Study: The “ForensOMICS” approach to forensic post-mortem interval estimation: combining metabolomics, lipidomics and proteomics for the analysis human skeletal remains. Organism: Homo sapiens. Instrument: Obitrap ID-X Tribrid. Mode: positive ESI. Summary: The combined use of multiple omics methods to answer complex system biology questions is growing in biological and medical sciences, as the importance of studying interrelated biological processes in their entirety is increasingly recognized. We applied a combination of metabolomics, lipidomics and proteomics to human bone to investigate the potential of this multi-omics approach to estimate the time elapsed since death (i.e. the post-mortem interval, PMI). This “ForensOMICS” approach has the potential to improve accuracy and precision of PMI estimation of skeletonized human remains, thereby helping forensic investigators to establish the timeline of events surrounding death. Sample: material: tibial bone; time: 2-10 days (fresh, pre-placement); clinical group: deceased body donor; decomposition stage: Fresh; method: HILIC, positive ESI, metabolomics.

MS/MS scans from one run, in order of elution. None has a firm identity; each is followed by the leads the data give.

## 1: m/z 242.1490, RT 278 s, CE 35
60-100% | 100.1115 [C6H14N+] / 242.1490 [C11H20N3O3+ (precursor)]
25-60% | 72.0803 [C4H10N+] / 87.0550 [C3H7N2O+]
5-25% | 61.9972 / 173.1172 [C9H17O3+ loss of C2H3N3] / 179.0110
Result: Ion C11H20N3O3+, likely [M+H]+ of C11H19N3O3; structure open. Class: Carboxylic acids and derivatives. A better scan would help confirm this.

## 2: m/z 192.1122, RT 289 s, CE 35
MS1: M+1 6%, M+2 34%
60-100% | 95.0599 [C5H7N2+ loss of C5H7NO] / 192.1123 [C10H14N3O+ (precursor)]
5-25% | 68.0491 [C4H6N+] / 98.0595 [C5H8NO+ loss of C5H6N2] / 105.0694 [C8H9+ loss of C2H5N3O] / 133.0642 [C9H9O+ loss of CH5N3] / 150.1019 [C8H12N3+ loss of C2H2O]
0-5% | 53.0463 / 58.0648 / 143.0721 / 169.1418 / 187.1906
Result: Ion C10H14N3O+, likely [M+H]+ of C10H13N3O; structure open.
Chance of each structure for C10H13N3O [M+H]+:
N-[2-(1H-imidazol-5-yl)ethyl]pent-4-ynamide, C#CCCC(=O)NCCc1cnc[nH]1: 0.34
3-[2-(1H-imidazol-5-yl)ethylamino]cyclopent-2-en-1-one, O=C1C=C(NCCc2cnc[nH]2)CC1: 0.08
not listed: 0.58

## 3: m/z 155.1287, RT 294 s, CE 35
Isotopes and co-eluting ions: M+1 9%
60-100% | 70.0647 [C4H8N+ loss of C3H7N3]
5-25% | 112.0863 [C5H10N3+ loss of C2H5N]
0-5% | 155.1283 [C7H15N4+ (precursor)]
Result: Ion C7H15N4+, likely [M+H]+ of C7H14N4; structure open.

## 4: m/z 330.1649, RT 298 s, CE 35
60-100% | 72.0803 [C4H10N+] / 86.0959 [C5H12N+]
25-60% | 60.0441 [C2H6NO+] / 86.0595 [C4H8NO+] / 114.0542 [C5H8NO2+] / 131.0806 [C5H11N2O2+] / 132.0842 / 142.0489 [C6H8NO3+]
5-25% | 70.0648 [C4H8N+] / 87.0994 / 98.9837 / 105.0653 [C3H9N2O2+] / 267.2589 / 271.8701
Result: Ion C14H24N3O6+, likely [M+H]+ of C14H23N3O6; structure open. The spectrum may be mixed.

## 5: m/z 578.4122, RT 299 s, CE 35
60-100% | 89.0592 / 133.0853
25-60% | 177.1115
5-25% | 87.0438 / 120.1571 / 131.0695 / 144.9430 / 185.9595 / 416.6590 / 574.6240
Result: No annotation. The spectrum may be mixed.

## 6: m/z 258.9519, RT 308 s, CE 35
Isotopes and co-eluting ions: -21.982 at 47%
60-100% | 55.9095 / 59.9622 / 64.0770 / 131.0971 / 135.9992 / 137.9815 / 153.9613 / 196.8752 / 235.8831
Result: Likely inorganic or metal-containing ion.

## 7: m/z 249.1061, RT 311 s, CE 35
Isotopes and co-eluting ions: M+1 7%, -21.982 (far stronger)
60-100% | 136.0474 [C4H7N3NaO+]
0-5% | 88.1160 / 106.8443 / 116.9083 / 123.0769 / 151.8224 / 187.9189
Result: Ion formula probably C8H14N6NaO2+.

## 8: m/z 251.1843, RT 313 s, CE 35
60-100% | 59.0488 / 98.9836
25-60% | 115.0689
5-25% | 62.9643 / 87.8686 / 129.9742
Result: Ion formula probably C12H27O5+. A better scan would help confirm this. Some main peaks are unassigned, so the spectrum may be mixed.

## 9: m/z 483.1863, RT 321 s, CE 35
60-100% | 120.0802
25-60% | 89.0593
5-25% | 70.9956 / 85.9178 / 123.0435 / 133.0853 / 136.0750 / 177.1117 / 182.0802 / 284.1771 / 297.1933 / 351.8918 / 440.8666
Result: No annotation. The spectrum may be mixed.

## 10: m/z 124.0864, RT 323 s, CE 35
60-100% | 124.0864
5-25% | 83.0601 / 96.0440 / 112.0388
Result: The ion is C6H10N3+. A better scan would help confirm this.

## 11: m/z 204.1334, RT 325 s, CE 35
60-100% | 87.0436 [C4H7O2+] / 204.1342 [C8H18N3O3+ (precursor)]
25-60% | 86.0595 [C4H8NO+]
5-25% | 61.0303 / 67.9484 / 69.0414 / 145.9007
Result: Ion C8H18N3O3+, likely [M+H]+ of C8H17N3O3; structure open. A better scan would help confirm this.
Chance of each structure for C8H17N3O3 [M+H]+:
NC(N)=NCCCC(=O)OCCCO (in silico): 0.13
not listed: 0.87

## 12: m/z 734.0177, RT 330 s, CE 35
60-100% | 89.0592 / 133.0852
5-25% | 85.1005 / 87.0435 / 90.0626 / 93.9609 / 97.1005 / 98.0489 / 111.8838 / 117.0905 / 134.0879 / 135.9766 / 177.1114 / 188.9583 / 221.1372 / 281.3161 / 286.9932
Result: No confident match or formula. The spectrum may be mixed.

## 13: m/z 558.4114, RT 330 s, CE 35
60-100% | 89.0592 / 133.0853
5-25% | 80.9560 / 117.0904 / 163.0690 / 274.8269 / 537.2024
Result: No annotation.

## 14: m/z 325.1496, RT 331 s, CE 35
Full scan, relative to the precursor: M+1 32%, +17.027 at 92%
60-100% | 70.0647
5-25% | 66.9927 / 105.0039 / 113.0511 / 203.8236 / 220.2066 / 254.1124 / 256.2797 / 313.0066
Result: Formula candidates: C14H21N4O5+ 0.10.

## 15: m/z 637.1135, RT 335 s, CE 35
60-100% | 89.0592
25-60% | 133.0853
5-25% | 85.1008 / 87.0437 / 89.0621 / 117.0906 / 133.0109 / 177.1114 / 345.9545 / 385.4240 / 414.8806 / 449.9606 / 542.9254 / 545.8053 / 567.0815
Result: Unknown. The spectrum may be mixed.
